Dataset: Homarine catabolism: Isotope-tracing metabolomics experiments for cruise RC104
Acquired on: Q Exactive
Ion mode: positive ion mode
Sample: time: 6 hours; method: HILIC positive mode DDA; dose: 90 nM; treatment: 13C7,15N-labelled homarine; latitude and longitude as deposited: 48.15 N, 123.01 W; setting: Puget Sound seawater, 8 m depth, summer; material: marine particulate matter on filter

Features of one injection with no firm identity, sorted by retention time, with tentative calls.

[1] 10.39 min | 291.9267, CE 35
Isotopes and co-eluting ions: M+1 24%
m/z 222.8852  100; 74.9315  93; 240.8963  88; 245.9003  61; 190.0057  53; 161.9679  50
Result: Reads as inorganic or metal-containing ion. Confidence 0.65.

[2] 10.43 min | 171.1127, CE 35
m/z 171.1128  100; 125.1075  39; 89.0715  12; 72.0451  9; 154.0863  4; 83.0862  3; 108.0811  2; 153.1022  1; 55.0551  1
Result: C8H15N2O2+; most likely C8H14N2O2 as [M+H]+. No structure assigned. Confidence 0.85. The spectrum may be mixed.
Fragment ions: 72.0451 C3H6NO+ loss of C5H9NO; 83.0862 C6H11+ loss of C2H4N2O2; 89.0715 C3H9N2O+ loss of C5H6O; 108.0811 C7H10N+ loss of CH5NO2; 125.1075 C7H13N2+ loss of CH2O2; 154.0863 C8H12NO2+ loss of NH3; 171.1128 precursor

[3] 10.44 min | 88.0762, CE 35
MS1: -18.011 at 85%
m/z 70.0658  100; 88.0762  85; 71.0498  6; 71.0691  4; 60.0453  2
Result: Precursor loses H2O to 70.0658. Low-mass fragments fit 71.0498 C4H7O+.

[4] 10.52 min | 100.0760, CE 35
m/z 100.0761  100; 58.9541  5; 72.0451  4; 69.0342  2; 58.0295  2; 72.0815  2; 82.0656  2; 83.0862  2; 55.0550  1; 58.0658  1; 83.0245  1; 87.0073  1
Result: Ion formula C5H10NO+; adduct and structure open. Confidence 0.94. The spectrum may be mixed.
Fragment ions: 55.0550 C4H7+ loss of CH3NO; 58.0295 C2H4NO+ loss of C3H6; 58.0658 C3H8N+ loss of C2H2O; 69.0342 C4H5O+ loss of CH5N; 72.0451 C3H6NO+ loss of C2H4; 72.0815 C4H10N+ loss of CO; 82.0656 C5H8N+ loss of H2O; 100.0761 precursor

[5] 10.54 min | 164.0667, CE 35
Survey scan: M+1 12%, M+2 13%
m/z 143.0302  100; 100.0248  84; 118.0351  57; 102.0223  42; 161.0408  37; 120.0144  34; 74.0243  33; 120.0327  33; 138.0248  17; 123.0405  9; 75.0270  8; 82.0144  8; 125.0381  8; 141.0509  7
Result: Reads as magnesium adduct ion (MgC6H10N3O+). Confidence 0.71.

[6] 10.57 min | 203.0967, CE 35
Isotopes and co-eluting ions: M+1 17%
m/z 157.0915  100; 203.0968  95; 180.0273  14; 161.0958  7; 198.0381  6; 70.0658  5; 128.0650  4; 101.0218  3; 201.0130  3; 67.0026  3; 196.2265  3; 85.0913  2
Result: Precursor loses CH2O2 to 157.0915. Low-mass fragments fit 70.0658 C4H8N+.

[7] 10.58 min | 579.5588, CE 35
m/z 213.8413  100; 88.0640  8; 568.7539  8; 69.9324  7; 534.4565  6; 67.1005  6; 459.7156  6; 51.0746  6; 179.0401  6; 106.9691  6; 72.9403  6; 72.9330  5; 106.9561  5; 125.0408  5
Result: Reads as inorganic or metal-containing ion. Confidence 0.65.

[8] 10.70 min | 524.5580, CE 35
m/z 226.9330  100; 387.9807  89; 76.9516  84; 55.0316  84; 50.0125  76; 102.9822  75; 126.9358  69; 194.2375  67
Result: Reads as inorganic or metal-containing ion. Confidence 0.65.

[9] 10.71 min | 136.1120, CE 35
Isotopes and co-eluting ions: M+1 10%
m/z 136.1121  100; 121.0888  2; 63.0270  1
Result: Ion formula C9H14N+; adduct and structure open. A better scan would help confirm this. Confidence 0.98.
Fragment ions: 121.0888 C8H11N+•; 136.1121 precursor

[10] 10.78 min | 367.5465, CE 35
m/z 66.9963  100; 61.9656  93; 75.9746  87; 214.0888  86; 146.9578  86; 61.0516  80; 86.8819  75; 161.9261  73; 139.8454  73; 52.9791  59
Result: Reads as inorganic or metal-containing ion. Confidence 0.65.

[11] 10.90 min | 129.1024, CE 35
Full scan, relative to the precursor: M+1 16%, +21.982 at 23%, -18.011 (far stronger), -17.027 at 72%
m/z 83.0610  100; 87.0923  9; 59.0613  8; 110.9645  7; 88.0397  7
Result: Tentative composition C6H13N2O+. Confidence 0.83.
Fragment ions: 59.0613 C2H7N2+ loss of C4H6O; 83.0610 C4H7N2+ loss of C2H6O; 87.0923 C4H11N2+ loss of C2H2O

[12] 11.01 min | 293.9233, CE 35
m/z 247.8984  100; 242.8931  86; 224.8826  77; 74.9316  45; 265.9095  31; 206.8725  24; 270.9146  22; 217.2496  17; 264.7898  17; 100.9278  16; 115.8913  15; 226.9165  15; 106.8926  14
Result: Reads as inorganic or metal-containing ion. Confidence 0.80.

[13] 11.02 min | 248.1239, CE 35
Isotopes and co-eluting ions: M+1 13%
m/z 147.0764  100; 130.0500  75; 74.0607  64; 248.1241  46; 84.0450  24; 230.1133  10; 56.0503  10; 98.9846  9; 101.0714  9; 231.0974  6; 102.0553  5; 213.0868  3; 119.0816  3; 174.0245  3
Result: [M+H]+ of C9H17N3O5; a weak lead is H-thr-gln-oh, CC(O)C(N)C(=O)NC(CCC(N)=O)C(=O)O or something close to it. Class: Carboxylic acids and derivatives. Confidence 0.55.
Candidates for C9H17N3O5 [M+H]+, with the chance of each: 55% H-thr-gln-oh, CC(O)C(N)C(=O)NC(CCC(N)=O)C(=O)O; 45% not listed
Fragment ions: 56.0503 C3H6N+; 74.0607 C3H8NO+; 84.0450 C4H6NO+; 101.0714 C4H9N2O+; 102.0553 C4H8NO2+; 130.0500 C5H8NO3+; 147.0764 C5H11N2O3+; 230.1133 C9H16N3O4+ loss of H2O; 231.0974 C9H15N2O5+ loss of NH3; 248.1241 precursor

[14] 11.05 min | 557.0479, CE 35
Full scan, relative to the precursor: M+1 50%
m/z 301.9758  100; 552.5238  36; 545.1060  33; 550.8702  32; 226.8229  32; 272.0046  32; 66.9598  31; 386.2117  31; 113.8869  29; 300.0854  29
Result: Reads as inorganic or metal-containing ion. Confidence 0.65.

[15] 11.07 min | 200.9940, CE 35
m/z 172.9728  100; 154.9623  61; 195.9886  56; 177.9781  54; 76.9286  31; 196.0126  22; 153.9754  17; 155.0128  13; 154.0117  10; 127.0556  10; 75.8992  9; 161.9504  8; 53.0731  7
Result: Reads as inorganic or metal-containing ion. Confidence 0.80. The spectrum may be mixed.
